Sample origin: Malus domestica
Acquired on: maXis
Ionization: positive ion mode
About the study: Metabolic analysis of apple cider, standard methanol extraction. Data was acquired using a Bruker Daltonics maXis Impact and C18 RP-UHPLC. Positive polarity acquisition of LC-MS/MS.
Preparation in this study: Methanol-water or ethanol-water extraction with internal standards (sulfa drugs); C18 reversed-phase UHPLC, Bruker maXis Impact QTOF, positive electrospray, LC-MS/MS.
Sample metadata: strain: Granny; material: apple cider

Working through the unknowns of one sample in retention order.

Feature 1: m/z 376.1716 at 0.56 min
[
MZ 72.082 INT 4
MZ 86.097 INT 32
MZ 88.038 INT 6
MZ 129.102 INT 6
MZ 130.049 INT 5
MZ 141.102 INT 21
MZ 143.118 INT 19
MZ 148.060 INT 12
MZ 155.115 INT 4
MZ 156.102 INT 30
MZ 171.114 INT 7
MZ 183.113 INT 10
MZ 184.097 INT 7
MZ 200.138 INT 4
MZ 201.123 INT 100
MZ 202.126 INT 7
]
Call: C15H26N3O8+; most likely C15H25N3O8 as [M+H]+. No structure assigned. (p = 0.98).
Candidates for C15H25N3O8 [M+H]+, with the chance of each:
  Asp-Ile-Glu, CCC(C)C(NC(=O)C(N)CC(=O)O)C(=O)NC(CCC(=O)O)C(=O)O: 0.15
  Asp-Leu-Glu, CC(C)CC(NC(=O)C(N)CC(=O)O)C(=O)NC(CCC(=O)O)C(=O)O: 0.04
  none of these: 0.81
Fragment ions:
  86.097: C5H12N+
  88.038: C3H6NO2+
  129.102: C6H13N2O+
  130.049: C5H8NO3+
  141.102: C7H13N2O+
  143.118: C7H15N2O+
  148.060: C5H10NO4+
  156.102: C8H14NO2+
  183.113: C9H15N2O2+
  184.097: C9H14NO3+
  201.123: C9H17N2O3+

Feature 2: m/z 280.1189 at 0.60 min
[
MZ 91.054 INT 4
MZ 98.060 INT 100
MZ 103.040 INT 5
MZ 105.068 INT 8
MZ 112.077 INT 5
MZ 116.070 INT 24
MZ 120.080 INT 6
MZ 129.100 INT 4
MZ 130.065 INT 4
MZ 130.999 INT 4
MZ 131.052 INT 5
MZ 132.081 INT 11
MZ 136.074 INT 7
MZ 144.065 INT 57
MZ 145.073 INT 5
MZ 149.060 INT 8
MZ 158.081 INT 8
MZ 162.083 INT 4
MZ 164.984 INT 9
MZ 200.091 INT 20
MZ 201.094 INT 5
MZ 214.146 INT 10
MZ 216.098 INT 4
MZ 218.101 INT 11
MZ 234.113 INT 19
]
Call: C14H18NO5+; most likely C14H17NO5 as [M+H]+. No structure assigned. (p = 0.71).
Fragment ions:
  91.054: C7H7+
  98.060: C5H8NO+
  103.040: C4H7O3+
  116.070: C5H10NO2+
  130.065: C9H8N+
  132.081: C9H10N+
  144.065: C6H10NO3+
  149.060: C9H9O2+
  158.081: C7H12NO3+
  200.091: C9H14NO4+ (C5H4O lost)
  234.113: C13H16NO3+ (CH2O2 lost)

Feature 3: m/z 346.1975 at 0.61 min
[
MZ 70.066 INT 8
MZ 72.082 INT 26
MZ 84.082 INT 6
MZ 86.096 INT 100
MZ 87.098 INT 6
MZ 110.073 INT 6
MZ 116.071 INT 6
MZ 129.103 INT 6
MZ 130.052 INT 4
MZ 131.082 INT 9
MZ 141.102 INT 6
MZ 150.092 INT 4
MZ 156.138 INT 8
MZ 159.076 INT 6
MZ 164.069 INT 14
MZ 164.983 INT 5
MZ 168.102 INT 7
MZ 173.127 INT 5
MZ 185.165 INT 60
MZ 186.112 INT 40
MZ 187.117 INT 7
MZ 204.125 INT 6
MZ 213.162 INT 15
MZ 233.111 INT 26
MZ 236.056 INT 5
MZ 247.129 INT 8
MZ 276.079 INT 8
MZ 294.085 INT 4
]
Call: Tentatively Leu-Asp-Val, CC(C)CC(N)C(=O)NC(CC(=O)O)C(=O)NC(C(=O)O)C(C)C or a related isomer (C15H27N3O6, [M+H]+). (p = 0.51).
Fragment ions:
  70.066: C4H8N+
  72.082: C4H10N+
  84.082: C5H10N+
  86.096: C5H12N+
  116.071: C5H10NO2+
  131.082: C5H11N2O2+
  141.102: C7H13N2O+
  150.092: C9H12NO+
  156.138: C9H18NO+
  159.076: C6H11N2O3+
  168.102: C9H14NO2+
  185.165: C10H21N2O+
  186.112: C9H16NO3+
  247.129: C10H19N2O5+ (C5H9NO lost)
